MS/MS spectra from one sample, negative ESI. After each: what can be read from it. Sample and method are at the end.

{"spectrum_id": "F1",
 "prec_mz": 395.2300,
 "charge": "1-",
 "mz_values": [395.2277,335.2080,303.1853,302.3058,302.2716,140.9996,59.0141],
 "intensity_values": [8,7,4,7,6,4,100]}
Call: Best ion formula, uncertain: C18H35O9-. Another ion of the same compound would help confirm this. tR 15.7 min. CE 40.
Peak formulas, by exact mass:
- 59.0141 = C2H3O2-
- 335.2080 = C16H31O7- loss of C2H4O2
- 395.2277 = C18H35O9- precursor

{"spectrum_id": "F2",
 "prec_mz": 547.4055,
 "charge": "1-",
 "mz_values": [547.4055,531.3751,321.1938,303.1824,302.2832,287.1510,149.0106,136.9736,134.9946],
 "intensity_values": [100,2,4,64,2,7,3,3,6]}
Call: Formula candidates: C30H59O6S- (score 0.25, explains 50%). tR 15.7 min. CE 40.

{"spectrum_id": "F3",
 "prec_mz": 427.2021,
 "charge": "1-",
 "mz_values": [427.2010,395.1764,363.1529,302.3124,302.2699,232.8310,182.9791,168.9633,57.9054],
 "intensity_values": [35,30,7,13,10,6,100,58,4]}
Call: Formula candidates: C18H35O9S- (score 0.14, explains 63%). Mass differences fit CH4O to 395.1764. tR 15.7 min. CE 40.

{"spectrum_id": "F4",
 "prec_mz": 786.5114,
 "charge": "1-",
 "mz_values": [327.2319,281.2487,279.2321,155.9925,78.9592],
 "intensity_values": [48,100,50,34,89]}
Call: Probably PE 40:8, C45H74NO8P, as [M-H]-. tR 15.7 min. CE 40.
Peak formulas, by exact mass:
- 78.9592 = O3P-
- 281.2487 = C18H33O2-
- 327.2319 = C15H36O5P-

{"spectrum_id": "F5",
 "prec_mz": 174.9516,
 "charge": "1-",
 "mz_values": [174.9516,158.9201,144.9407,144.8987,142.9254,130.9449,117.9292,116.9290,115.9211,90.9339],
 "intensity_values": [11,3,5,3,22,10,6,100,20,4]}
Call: Reads as inorganic or metal-containing ion. tR 15.7 min. CE 40.

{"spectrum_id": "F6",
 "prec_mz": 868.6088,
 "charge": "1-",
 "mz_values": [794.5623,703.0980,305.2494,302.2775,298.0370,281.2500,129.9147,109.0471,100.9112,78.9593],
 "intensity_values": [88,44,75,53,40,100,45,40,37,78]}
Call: Best ion formula, uncertain: C48H87NO10P-. tR 15.7 min. CE 40.

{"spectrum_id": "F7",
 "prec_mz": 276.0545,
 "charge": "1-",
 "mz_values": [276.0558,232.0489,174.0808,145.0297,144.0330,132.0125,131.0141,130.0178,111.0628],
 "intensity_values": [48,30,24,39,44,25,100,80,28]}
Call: Formula candidates: C13H11ClN3O2- (score 0.12, explains 70%). tR 15.7 min. CE 40.

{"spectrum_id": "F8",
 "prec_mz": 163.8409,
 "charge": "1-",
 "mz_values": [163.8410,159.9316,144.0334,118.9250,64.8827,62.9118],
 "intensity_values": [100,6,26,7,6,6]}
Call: Reads as inorganic or metal-containing ion. tR 15.7 min. CE 40.

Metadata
Sample origin: Mus musculus
MS platform: Thermo Q Exactive HF hybrid Orbitrap
Material: anterior cingulate cortex
Genotype: Shank3b knockout
Sample: treatment: KO
Title: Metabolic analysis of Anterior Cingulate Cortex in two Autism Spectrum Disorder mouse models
